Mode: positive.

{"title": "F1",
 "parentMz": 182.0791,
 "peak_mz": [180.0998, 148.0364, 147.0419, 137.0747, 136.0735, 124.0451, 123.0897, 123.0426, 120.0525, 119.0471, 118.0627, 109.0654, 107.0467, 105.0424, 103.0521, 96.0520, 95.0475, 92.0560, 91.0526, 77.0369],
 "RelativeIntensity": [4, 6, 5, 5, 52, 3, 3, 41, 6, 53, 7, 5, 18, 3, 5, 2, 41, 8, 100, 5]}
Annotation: Likely Tyrosine, NC(Cc1ccc(O)cc1)C(=O)O (C9H11NO3, [M+H]+). Likely class: Carboxylic acids and derivatives. It comes off at 0.3 min.
Peaks: 77.0369: C6H5+ phenyl; 91.0526: C7H7+ benzyl/tropylium; 95.0475: C6H7O+ (piece *c1ccc(O)cc1); 103.0521: C8H7+ loss of CH5NO3; 118.0627: C8H8N+ loss of CH2O2 + H2O; 119.0471: C8H7O+ loss of CH5NO2; 123.0426: C7H7O2+ loss of C2H5NO; 136.0735: C8H10NO+ tyrosine immonium; 147.0419: C9H7O2+ loss of H2O + NH3
Ranked candidates for C9H11NO3 [M+H]+: Tyrosine, NC(Cc1ccc(O)cc1)C(=O)O, p=0.89; other, p=0.11

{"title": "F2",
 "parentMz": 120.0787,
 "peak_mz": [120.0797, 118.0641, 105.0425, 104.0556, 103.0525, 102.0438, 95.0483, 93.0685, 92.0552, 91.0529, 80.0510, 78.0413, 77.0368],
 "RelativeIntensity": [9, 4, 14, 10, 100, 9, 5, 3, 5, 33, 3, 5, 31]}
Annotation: Losses from the precursor: NH3 to 103.0525. By mass alone: 103.0525 C8H7+, 91.0529 C7H7+. Possible markers: 91.0529 (benzyl or tropylium). No formula scored well. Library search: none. It comes off at 0.5 min.

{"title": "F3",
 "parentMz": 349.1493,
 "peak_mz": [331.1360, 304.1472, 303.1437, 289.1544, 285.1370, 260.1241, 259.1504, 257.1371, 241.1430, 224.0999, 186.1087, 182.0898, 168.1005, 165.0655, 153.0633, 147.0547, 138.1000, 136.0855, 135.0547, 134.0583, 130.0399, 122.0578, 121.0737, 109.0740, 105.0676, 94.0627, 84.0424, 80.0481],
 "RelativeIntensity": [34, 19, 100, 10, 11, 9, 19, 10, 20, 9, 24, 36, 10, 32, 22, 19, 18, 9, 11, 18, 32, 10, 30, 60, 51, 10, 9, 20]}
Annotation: C16H21N4O5+; most likely C16H20N4O5 as [M+H]+. No structure assigned. It comes off at 0.5 min.
Peaks: 80.0481: C5H6N+; 105.0676: C8H9+; 109.0740: C6H9N2+; 121.0737: C7H9N2+; 122.0578: C7H8NO+; 130.0399: C9H6O+•; 134.0583: C8H8NO+; 135.0547: C7H7N2O+; 136.0855: C7H10N3+; 138.1000: C7H12N3+; 153.0633: C7H9N2O2+; 168.1005: C9H14NO2+; 182.0898: C8H12N3O2+; 224.0999: C10H14N3O3+; 241.1430: C14H17N4+; 257.1371: C14H17N4O+ loss of C2H4O4; 260.1241: C15H18NO3+ loss of CH3N3O2; 331.1360: C16H19N4O4+ loss of H2O

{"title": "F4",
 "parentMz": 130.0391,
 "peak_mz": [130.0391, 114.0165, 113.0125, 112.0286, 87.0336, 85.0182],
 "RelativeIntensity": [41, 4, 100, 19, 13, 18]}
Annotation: Losses from the precursor: NH3 to 113.0125, H2O to 112.0286, HNCO to 87.0336, CH3NO to 85.0182. Ranked ion formulas (unconfirmed): C7H4N3+ (score 0.15, explains 0%). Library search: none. It comes off at 0.6 min.

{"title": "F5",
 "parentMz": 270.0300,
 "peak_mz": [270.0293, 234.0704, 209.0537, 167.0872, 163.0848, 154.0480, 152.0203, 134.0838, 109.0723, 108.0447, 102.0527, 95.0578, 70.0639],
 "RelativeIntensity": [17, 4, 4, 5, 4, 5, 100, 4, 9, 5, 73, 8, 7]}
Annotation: Likely Emtricitabine, Nc1nc(=O)n(C2CSC(CO)O2)cc1F (C8H10FN3O3S, [M+Na]+). It comes off at 0.6 min.
Peaks: 70.0639: C4H8N+; 95.0578: C3H8N2Na+; 102.0527: C4H8NO2+; 108.0447: C3H7FNO2+; 154.0480: C7H8NO3+; 270.0293: C8H10FN3NaO3S+ precursor
Ranked candidates for C8H10FN3O3S [M+Na]+: Emtricitabine, Nc1nc(=O)n(C2CSC(CO)O2)cc1F, p=0.81; other, p=0.19

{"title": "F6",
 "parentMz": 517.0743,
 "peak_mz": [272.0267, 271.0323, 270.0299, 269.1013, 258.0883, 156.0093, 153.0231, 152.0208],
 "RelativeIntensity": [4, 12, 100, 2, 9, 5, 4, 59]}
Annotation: Best ion formula, uncertain: C16H20F2N6NaO6S2+. Likely class: Nucleoside and nucleotide analogues. It comes off at 0.6 min.

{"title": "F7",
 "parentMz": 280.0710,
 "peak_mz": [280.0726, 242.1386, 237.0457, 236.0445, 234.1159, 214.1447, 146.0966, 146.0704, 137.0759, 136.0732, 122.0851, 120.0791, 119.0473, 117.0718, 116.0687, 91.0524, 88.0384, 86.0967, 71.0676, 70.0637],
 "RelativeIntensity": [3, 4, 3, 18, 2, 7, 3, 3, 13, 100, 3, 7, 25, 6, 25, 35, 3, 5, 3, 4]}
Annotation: C10H15N3NaO3S+; most likely C10H15N3O3S as [M+Na]+. No structure assigned. This ion alone may not settle the call. It comes off at 0.6 min.
Peaks: 70.0637: C4H8N+; 91.0524: C7H7+; 116.0687: C5H10NO2+; 119.0473: C8H7O+; 120.0791: C8H10N+; 136.0732: C8H10NO+; 280.0726: C10H15N3NaO3S+ precursor

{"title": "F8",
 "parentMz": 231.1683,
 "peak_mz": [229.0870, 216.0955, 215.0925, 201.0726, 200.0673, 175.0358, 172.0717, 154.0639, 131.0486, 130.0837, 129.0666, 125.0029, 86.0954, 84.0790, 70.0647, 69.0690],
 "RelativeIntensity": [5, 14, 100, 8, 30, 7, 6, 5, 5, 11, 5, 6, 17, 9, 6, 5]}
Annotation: Ion formula C11H23N2O3+; adduct and structure open. A better scan would help confirm this. Much of the strong signal is not assigned to this ion. It comes off at 0.7 min.

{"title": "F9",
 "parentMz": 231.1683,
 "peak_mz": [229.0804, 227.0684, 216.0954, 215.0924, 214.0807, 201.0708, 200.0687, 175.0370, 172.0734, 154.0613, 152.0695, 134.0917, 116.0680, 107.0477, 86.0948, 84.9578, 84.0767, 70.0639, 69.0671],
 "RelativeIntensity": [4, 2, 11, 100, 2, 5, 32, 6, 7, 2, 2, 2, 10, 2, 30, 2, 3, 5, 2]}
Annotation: Ion formula C11H23N2O3+; adduct and structure open. A better scan would help confirm this. Much of the strong signal is not assigned to this ion. It comes off at 0.7 min.

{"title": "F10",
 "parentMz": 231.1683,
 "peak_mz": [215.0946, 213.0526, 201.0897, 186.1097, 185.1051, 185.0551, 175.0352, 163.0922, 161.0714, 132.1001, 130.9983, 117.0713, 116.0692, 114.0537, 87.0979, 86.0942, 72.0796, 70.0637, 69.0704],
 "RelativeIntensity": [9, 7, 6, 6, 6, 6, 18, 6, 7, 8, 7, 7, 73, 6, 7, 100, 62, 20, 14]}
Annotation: C11H23N2O3+; most likely C11H22N2O3 as [M+H]+. No structure assigned. Likely class: Carboxylic acids and derivatives. A better scan would help confirm this. It comes off at 0.8 min.
Peaks: 70.0637: C4H8N+; 72.0796: C4H10N+; 114.0537: C5H8NO2+; 116.0692: C5H10NO2+; 132.1001: C6H14NO2+ loss of C5H9NO; 186.1097: C9H16NO3+ loss of C2H7N

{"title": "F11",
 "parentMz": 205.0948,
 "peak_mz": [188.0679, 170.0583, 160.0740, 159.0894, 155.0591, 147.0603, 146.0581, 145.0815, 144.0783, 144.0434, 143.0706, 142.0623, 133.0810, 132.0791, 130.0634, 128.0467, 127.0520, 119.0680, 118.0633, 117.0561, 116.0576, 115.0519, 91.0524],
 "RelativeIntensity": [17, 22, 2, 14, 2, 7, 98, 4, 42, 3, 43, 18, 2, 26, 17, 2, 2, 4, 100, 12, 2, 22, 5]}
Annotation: Likely Tryptophan, NC(Cc1c[nH]c2ccccc12)C(=O)O (C11H12N2O2, [M+H]+). It comes off at 0.8 min.
Peaks: 91.0524: C7H7+; 115.0519: C9H7+ loss of C2H6N2O2; 117.0561: C8H7N+•; 118.0633: C8H8N+ (piece *c1c[nH]c2ccccc12); 130.0634: C9H8N+ indolylmethyl (quinolinium); 132.0791: C9H10N+ (piece *Cc1c[nH]c2ccccc12); 143.0706: C10H9N+•; 144.0783: C10H10N+ loss of CH3NO2; 146.0581: C9H8NO+ loss of C2H5NO; 159.0894: C10H11N2+ tryptophan immonium; 170.0583: C11H8NO+ loss of H2O + NH3; 188.0679: C11H10NO2+ loss of NH3
Ranked candidates for C11H12N2O2 [M+H]+: Tryptophan, NC(Cc1c[nH]c2ccccc12)C(=O)O, p=0.72; other, p=0.28

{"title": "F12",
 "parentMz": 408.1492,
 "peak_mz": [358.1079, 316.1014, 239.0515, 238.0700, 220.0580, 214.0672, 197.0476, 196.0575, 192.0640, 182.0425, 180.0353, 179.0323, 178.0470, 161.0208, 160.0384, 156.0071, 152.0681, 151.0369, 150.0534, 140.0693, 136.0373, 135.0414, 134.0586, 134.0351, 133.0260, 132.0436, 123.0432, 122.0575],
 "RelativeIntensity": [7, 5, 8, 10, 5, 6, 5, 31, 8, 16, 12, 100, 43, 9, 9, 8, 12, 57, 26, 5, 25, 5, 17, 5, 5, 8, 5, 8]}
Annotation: C16H26NO11+; most likely C16H25NO11 as [M+H]+. No structure assigned. Likely class: Organooxygen compounds. It comes off at 0.9 min.
Peaks: 123.0432: C7H7O2+; 132.0436: C8H6NO+; 133.0260: C8H5O2+; 134.0586: C8H8NO+; 135.0414: C8H7O2+; 136.0373: C7H6NO2+; 140.0693: C7H10NO2+; 150.0534: C8H8NO2+; 151.0369: C8H7O3+; 152.0681: C8H10NO2+; 160.0384: C9H6NO2+; 161.0208: C9H5O3+; 178.0470: C9H8NO3+; 179.0323: C9H7O4+; 182.0425: C8H8NO4+; 192.0640: C10H10NO3+; 196.0575: C9H10NO4+; 214.0672: C9H12NO5+; 220.0580: C11H10NO4+; 358.1079: C15H20NO9+ loss of CH6O2
Ranked candidates for C16H25NO11 [M+H]+: COC1(C(=O)O)CC(O)C(NC(C)=O)C(C(OC(C)=O)C(O)COC(C)=O)O1 (in silico), p=0.07; COC1(C(=O)O)CC(OC(C)=O)C(NC(C)=O)C(C(O)C(O)COC(C)=O)O1, p=0.03; other, p=0.90

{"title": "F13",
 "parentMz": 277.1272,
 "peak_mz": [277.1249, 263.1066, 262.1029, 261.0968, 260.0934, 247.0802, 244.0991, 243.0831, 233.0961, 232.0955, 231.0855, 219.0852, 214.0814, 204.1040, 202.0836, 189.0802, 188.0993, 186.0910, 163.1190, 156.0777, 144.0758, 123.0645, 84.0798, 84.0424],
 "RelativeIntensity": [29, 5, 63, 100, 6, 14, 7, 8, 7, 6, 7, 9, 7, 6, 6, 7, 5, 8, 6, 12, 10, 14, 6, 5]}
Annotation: [M+H]+ of C13H16N4O3; a weak lead is 3-Desmethyltrimethoprim, COc1cc(Cc2cnc(N)nc2N)cc(O)c1OC or something close to it. It comes off at 1.2 min.
Peaks: 84.0798: C5H10N+; 123.0645: C5H7N4+; 144.0758: C5H10N3O2+; 202.0836: C12H12NO2+ loss of CH5N3O; 219.0852: C10H11N4O2+ loss of C3H6O; 231.0855: C11H11N4O2+ loss of C2H6O; 247.0802: C11H11N4O3+ loss of C2H6; 261.0968: C12H13N4O3+ loss of CH4; 262.1029: C12H14N4O3+•; 277.1249: C13H17N4O3+ precursor
Ranked candidates for C13H16N4O3 [M+H]+: 4-Desmethyltrimethoprim, COc1cc(Cc2cnc(N)nc2N)cc(OC)c1O, p=0.27; 3-Desmethyltrimethoprim, COc1cc(Cc2cnc(N)nc2N)cc(O)c1OC, p=0.10; 5-[(2,6-diaminopyrimidin-4-yl)methyl]-2,3-dimethoxyphenol, COc1cc(Cc2cc(=N)[nH]c(=N)[nH]2)cc(O)c1OC (in silico), p=0.03; other, p=0.60

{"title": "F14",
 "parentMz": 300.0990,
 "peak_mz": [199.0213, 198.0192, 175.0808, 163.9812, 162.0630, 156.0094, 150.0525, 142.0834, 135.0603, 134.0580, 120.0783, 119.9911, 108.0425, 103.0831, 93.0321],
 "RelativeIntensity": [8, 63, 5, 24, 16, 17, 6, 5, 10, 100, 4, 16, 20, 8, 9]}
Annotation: C12H18N3O4S+; most likely C12H17N3O4S as [M+H]+. No structure assigned. It comes off at 1.5 min.
Peaks: 93.0321: C6H5O+; 108.0425: C6H6NO+; 120.0783: C8H10N+; 134.0580: C8H8NO+; 150.0525: C8H8NO2+; 156.0094: C6H6NO2S+; 198.0192: C8H8NO3S+

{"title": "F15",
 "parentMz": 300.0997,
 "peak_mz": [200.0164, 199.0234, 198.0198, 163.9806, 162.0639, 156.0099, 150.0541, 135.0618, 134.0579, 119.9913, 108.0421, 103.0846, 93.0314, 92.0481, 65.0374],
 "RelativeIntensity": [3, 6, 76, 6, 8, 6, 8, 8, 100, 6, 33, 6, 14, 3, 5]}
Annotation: C12H18N3O4S+; most likely C12H17N3O4S as [M+H]+. No structure assigned. Likely class: Benzene and substituted derivatives. It comes off at 1.6 min.
Peaks: 65.0374: C5H5+; 103.0846: C4H11N2O+; 108.0421: C6H6NO+; 134.0579: C8H8NO+; 150.0541: C8H8NO2+; 156.0099: C6H6NO2S+; 162.0639: C8H8N3O+; 198.0198: C8H8NO3S+

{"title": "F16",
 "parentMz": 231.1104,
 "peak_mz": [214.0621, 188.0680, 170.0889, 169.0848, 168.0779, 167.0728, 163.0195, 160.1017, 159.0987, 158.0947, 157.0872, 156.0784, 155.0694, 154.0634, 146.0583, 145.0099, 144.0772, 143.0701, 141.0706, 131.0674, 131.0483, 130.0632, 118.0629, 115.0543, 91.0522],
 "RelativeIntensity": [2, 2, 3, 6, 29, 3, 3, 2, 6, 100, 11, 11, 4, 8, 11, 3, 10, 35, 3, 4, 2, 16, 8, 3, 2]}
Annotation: Likely Tetrahydroharman-3-carboxylic acid, CC1NC(C(=O)O)Cc2c1[nH]c1ccccc21 (C13H14N2O2, [M+H]+). Likely class: Harmala alkaloids. It comes off at 1.6 min.
Peaks: 118.0629: C8H8N+; 130.0632: C9H8N+ indolylmethyl (quinolinium); 146.0583: C9H8NO+ loss of C4H7NO; 154.0634: C11H8N+ loss of C2H7NO2; 156.0784: C11H10N+ loss of C2H5NO2; 157.0872: C11H11N+•; 158.0947: C11H12N+ loss of C2H3NO2; 168.0779: C12H10N+ loss of CH5NO2
Ranked candidates for C13H14N2O2 [M+H]+: Tetrahydroharman-3-carboxylic acid, CC1NC(C(=O)O)Cc2c1[nH]c1ccccc21, p=0.73; CC1c2c([nH]c3ccccc23)CNC1C(=O)O, p=0.04; other, p=0.23

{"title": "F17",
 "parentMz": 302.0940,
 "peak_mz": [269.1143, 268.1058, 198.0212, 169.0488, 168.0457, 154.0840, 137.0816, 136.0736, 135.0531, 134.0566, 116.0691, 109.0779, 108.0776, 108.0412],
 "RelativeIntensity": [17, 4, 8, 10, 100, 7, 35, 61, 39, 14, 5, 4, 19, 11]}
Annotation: Tentatively Cc1c[nH]c(CSc2nc3ccc(O)cc3[nH]2)c(C)c1=O (C15H15N3O2S, [M+H]+). It comes off at 1.8 min.
Peaks: 116.0691: C5H10NO2+; 135.0531: C7H7N2O+; 136.0736: C8H10NO+; 137.0816: C8H11NO+•; 154.0840: C8H12NO2+; 168.0457: C8H10NOS+; 268.1058: C15H14N3O2+ loss of H2S; 269.1143: C15H15N3O2+•
Ranked candidates for C15H15N3O2S [M+H]+: Cc1c[nH]c(CSc2nc3ccc(O)cc3[nH]2)c(C)c1=O, p=0.56; COc1ccnc(CSc2nc3c(O)cccc3[nH]2)c1C (in silico), p=0.04; other, p=0.40

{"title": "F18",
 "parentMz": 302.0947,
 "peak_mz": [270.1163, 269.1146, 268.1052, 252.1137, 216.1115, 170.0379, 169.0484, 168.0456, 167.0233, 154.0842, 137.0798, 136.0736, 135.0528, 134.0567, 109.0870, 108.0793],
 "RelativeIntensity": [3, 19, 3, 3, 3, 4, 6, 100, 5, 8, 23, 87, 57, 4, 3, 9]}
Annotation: Tentatively Cc1c[nH]c(CSc2nc3ccc(O)cc3[nH]2)c(C)c1=O (C15H15N3O2S, [M+H]+). It comes off at 1.8 min.
Peaks: 108.0793: C7H10N+; 135.0528: C7H7N2O+; 136.0736: C8H10NO+; 154.0842: C8H12NO2+; 168.0456: C8H10NOS+
Ranked candidates for C15H15N3O2S [M+H]+: Cc1c[nH]c(CSc2nc3ccc(O)cc3[nH]2)c(C)c1=O, p=0.57; COc1ccnc(CSc2nc3c(O)cccc3[nH]2)c1C (in silico), p=0.04; other, p=0.39

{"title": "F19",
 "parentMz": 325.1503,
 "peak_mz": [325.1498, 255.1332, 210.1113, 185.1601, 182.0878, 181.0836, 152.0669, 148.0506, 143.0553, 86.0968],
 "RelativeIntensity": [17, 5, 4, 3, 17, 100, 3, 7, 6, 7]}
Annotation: C14H21N4O5+; most likely C14H20N4O5 as [M+H]+. No structure assigned. It comes off at 2.2 min.
Peaks: 143.0553: C4H7N4O2+; 181.0836: C10H13O3+; 210.1113: C11H16NO3+; 325.1498: C14H21N4O5+ precursor

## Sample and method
Organism or sample type: Homo sapiens
Instrument: maXis
Study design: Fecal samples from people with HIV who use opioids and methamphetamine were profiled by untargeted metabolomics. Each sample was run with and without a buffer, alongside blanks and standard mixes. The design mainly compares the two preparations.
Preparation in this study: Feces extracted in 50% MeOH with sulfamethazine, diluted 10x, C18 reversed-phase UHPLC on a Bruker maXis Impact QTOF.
Sample metadata: method: C18 RP-UHPLC, Bruker maXis Impact; extract: 50% methanol; clinical group: HIV infection with opioid and methamphetamine addiction; treatment: no buffer; material: feces
Project: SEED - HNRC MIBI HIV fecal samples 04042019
